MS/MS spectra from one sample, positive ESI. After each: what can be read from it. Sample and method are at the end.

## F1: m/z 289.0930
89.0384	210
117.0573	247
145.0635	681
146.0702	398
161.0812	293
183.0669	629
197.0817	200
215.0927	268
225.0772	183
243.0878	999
[M+H]+ of C13H12N4O4; best candidate, uncertain: 2-(phthalazin-1-ylhydrazinylidene)pentanedioic acid, O=C(O)CCC(=NNc1nncc2ccccc12)C(=O)O. Confidence 0.50. Elutes at 163 s.
Chance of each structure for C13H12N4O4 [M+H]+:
2-(phthalazin-1-ylhydrazinylidene)pentanedioic acid, O=C(O)CCC(=NNc1nncc2ccccc12)C(=O)O (50%)
not listed (50%)
Fragment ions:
89.0384: C7H5+
117.0573: C8H7N+•
145.0635: C8H7N3+•
146.0702: C8H8N3+
183.0669: C10H7N4+
215.0927: C11H11N4O+ (loss of C2H2O3)
225.0772: C12H9N4O+ (loss of CH2O2 + H2O)
243.0878: C12H11N4O2+ (loss of CH2O2)

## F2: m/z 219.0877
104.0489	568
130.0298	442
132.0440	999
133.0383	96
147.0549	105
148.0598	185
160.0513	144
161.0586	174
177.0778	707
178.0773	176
[M+H]+ of C10H10N4O2; best candidate, uncertain: N'-(4-oxo-3H-phthalazin-1-yl)acetohydrazide, CC(=O)NNc1n[nH]c(=O)c2ccccc12. Class: Diazanaphthalenes. Confidence 0.51. Elutes at 45 s.
Chance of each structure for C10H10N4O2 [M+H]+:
N'-(4-oxo-3H-phthalazin-1-yl)acetohydrazide, CC(=O)NNc1n[nH]c(=O)c2ccccc12 (51%)
not listed (49%)
Fragment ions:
104.0489: C7H6N+
132.0440: C8H6NO+ (loss of C2H5N3O)
147.0549: C8H7N2O+ (loss of C2H4N2O)
160.0513: C8H6N3O+ (loss of C2H5NO)
177.0778: C8H9N4O+ (loss of C2H2O)

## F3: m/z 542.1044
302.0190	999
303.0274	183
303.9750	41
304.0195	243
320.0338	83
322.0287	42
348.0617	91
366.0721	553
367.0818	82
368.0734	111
Best ion formula, uncertain: C22H22F2N3O9S+. This ion alone may not settle the call. Confidence 0.62. Elutes at 188 s.
Fragment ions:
303.9750: C9H6NO9S+

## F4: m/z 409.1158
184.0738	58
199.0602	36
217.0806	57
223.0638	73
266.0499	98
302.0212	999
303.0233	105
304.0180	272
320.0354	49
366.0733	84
Best ion formula, uncertain: C19H22ClN2O6+. Much of the strong signal is not assigned to this ion. Elutes at 179 s.

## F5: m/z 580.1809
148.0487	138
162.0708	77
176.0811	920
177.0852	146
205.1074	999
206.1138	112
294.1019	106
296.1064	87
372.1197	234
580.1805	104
C25H31ClN5O9+; most likely C25H30ClN5O9 as [M+H]+. No structure assigned. Confidence 0.70. Elutes at 165 s.
Fragment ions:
176.0811: C9H10N3O+
206.1138: C7H16N3O4+
580.1805: C25H31ClN5O9+ (precursor)

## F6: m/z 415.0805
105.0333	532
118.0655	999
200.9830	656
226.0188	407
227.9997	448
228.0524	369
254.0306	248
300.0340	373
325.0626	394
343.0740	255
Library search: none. No formula scored well. By mass alone: 118.0655 C8H8N+. Elutes at 82 s.

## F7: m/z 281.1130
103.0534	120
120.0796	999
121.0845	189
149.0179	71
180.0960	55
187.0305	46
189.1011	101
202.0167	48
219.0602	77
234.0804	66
[M+H]+ of C13H16N2O5; probably Asp-Phe, NC(CC(=O)O)C(=O)NC(Cc1ccccc1)C(=O)O or a near isomer. Class: Carboxylic acids and derivatives. This scan alone may not settle the call. Confidence 0.89. Elutes at 59 s.
Chance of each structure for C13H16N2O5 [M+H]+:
Asp-Phe, NC(CC(=O)O)C(=O)NC(Cc1ccccc1)C(=O)O (89%)
not listed (11%)
Fragment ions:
103.0534: C8H7+
120.0796: C8H10N+
189.1011: C11H13N2O+ (loss of C2H4O4)

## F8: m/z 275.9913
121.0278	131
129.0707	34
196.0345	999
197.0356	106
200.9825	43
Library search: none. Formula candidates: C7H6N3O7S+, score 0.33. Neutral losses: SO3 to 196.0345. Elutes at 32 s.

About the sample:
Organism: Homo sapiens
Acquired on: maXis
Sample metadata: material: plasma
Project: S aureus infection biomarkers
